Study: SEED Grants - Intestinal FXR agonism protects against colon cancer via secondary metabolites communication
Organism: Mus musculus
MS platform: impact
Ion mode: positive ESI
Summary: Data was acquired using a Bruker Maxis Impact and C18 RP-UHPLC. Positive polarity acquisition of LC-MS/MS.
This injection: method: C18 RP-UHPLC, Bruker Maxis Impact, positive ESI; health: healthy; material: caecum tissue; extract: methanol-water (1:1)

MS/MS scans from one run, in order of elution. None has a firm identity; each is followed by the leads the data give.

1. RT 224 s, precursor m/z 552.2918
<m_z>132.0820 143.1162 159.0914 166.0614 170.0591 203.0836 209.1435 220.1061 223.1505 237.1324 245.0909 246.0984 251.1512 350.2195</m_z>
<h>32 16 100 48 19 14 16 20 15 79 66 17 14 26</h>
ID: Fragments with one fitting formula: 159.0914 C10H11N2+, 132.0820 C9H10N+.

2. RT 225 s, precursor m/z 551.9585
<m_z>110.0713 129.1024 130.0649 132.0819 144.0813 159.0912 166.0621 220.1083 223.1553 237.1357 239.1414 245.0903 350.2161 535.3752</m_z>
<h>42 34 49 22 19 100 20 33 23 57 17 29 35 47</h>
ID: Fragments with one fitting formula: 159.0912 C10H11N2+, 144.0813 C10H10N+, 132.0819 C9H10N+, 130.0649 C9H8N+.

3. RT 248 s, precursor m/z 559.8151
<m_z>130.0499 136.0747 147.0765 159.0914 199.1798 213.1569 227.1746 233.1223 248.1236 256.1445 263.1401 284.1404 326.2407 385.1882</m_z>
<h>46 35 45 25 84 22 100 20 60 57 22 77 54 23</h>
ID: Fragments with one fitting formula: 159.0914 C10H11N2+, 130.0499 C5H8NO3+.

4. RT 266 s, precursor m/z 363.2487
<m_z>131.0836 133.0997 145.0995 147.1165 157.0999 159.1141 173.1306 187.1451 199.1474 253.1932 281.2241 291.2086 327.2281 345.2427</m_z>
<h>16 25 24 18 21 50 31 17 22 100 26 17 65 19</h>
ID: Neutral losses: 2 H2O to 327.2281. Fragments with one fitting formula: 147.1165 C11H15+.

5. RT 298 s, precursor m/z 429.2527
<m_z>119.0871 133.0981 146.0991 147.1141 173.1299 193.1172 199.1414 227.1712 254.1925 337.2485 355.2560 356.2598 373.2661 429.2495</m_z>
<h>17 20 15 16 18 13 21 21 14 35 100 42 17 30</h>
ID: Unassigned.

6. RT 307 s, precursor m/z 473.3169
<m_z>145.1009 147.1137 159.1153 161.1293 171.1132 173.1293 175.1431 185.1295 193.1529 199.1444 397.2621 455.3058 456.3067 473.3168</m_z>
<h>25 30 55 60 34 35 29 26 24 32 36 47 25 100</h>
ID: Neutral losses: H2O to 455.3058. Fragments with one fitting formula: 145.1009 C11H13+.

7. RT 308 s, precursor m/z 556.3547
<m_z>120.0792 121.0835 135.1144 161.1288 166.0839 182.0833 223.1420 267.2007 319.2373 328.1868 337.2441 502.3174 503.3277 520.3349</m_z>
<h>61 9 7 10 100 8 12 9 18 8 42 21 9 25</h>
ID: Neutral losses: 2 H2O to 520.3349.

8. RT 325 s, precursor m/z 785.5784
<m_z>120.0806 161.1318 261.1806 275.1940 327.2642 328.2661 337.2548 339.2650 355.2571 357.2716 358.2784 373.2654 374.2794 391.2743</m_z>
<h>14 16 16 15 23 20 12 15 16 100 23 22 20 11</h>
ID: Fragments with one fitting formula: 120.0806 C8H10N+.

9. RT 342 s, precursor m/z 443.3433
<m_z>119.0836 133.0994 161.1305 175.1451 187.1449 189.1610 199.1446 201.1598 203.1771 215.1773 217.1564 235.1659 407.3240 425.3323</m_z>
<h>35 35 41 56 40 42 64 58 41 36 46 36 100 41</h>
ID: Neutral losses: H2O to 425.3323, 2 H2O to 407.3240.

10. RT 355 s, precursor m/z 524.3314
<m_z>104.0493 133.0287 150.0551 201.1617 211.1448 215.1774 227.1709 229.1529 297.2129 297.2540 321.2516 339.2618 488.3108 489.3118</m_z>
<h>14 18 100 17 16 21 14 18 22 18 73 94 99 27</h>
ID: Tentative composition C30H47NNaO5+. This ion alone may not settle the call.
Peak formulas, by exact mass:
  150.0551 C8H8NO2+
  133.0287 C8H5O2+
  104.0493 C7H6N+

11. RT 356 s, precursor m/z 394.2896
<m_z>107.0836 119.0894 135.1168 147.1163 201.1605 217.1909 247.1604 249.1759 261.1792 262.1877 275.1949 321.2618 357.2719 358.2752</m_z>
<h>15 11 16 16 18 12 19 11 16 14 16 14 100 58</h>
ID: Fragments with one fitting formula: 135.1168 C10H15+.

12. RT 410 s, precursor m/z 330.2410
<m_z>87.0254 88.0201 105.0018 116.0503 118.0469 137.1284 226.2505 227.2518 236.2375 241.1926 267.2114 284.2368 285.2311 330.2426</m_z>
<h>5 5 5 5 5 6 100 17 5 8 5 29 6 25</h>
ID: Tentative composition C21H32NO2+. Some main peaks are unassigned, so the spectrum may be mixed.

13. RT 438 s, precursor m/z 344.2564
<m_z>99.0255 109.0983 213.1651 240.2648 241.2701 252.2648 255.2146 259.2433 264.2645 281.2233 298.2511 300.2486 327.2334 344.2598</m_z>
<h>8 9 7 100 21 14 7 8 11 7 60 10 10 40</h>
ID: Tentative composition C22H34NO2+. This scan alone may not settle the call. Some main peaks are unassigned, so the spectrum may be mixed.

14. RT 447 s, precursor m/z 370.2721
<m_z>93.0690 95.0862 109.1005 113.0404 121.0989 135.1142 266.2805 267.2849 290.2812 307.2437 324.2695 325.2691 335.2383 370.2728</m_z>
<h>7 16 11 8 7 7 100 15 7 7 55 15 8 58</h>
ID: Fragments with one fitting formula: 95.0862 C7H11+.

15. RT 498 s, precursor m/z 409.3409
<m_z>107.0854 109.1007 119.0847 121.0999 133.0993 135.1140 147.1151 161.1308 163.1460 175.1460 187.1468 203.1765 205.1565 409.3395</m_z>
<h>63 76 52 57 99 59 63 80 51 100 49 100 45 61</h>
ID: Tentative composition C24H45N2O3+. This ion alone may not settle the call.
Peak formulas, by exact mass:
  409.3395 precursor
  203.1765 C10H23N2O2+
  187.1468 C14H19+
  135.1140 C5H15N2O2+
  121.0999 C9H13+
  119.0847 C9H11+
  109.1007 C8H13+
  107.0854 C8H11+

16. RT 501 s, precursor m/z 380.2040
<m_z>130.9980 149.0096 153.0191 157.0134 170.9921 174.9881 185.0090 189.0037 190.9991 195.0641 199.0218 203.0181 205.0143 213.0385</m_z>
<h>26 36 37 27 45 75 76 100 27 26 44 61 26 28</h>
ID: Ranked ion formulas (unconfirmed): C18H31NNaO6+ (score 0.10, explains 89%).

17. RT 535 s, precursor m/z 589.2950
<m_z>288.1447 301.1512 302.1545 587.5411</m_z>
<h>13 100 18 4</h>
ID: Tentative composition C33H41N4O6+.
Possible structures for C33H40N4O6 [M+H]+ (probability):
  0.30 CC=C1C(=Cc2[nH]c(Cc3[nH]c(C=C4NC(=O)C(CC)=C4C)c(C)c3CCC(=O)O)c(CCC(=O)O)c2C)NC(=O)C1C
  0.09 CCC1=C(C)C(=O)N=C1Cc1[nH]c(Cc2[nH]c(CC3=NC(=O)C(C)=C3CC)c(C)c2CCC(=O)O)c(CCC(=O)O)c1C
  0.08 CCC1=C(C)C(=Cc2[nH]c(Cc3[nH]c(C=C4NC(=O)C(CC)=C4C)c(C)c3CCC(=O)O)c(CCC(=O)O)c2C)NC1=O
  0.04 CCC1=C(C)C(=O)NC1=Cc1[nH]c(Cc2[nH]c(CC3=NC(=O)C(C)=C3CC)c(CCC(=O)O)c2C)c(C)c1CCC(=O)O
  0.49 not listed
Peak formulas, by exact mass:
  301.1512 C12H21N4O5+
  288.1447 C13H22NO6+

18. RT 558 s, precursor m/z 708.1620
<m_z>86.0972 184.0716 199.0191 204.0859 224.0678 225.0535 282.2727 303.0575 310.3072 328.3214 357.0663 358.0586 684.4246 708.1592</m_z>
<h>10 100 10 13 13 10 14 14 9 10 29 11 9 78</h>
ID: Fragments with one fitting formula: 86.0972 C5H12N+.

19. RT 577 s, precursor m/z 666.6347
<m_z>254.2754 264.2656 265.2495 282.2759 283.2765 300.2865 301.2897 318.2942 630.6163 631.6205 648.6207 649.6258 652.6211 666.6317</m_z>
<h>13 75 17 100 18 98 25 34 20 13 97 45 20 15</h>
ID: Neutral losses: 2 H2O to 630.6163.

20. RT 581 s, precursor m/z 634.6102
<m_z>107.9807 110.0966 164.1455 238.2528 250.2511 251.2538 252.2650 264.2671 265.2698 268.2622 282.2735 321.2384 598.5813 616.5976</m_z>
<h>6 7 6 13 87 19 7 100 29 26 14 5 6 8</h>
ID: Ion C41H80NO3+, likely [M+H]+ of C41H79NO3; structure open. Class: Sphingolipids. This scan alone may not settle the call.
Peak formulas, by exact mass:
  616.5976 C41H78NO2+ (H2O lost)
  268.2622 C17H34NO+
  264.2671 C18H34N+
  250.2511 C17H32N+
  238.2528 C16H32N+
  110.0966 C7H12N+

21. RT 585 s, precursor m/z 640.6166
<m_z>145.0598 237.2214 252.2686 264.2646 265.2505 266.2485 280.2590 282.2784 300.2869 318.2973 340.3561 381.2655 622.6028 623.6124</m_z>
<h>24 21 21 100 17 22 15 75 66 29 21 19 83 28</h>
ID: Fragments with one fitting formula: 145.0598 C5H9N2O3+.
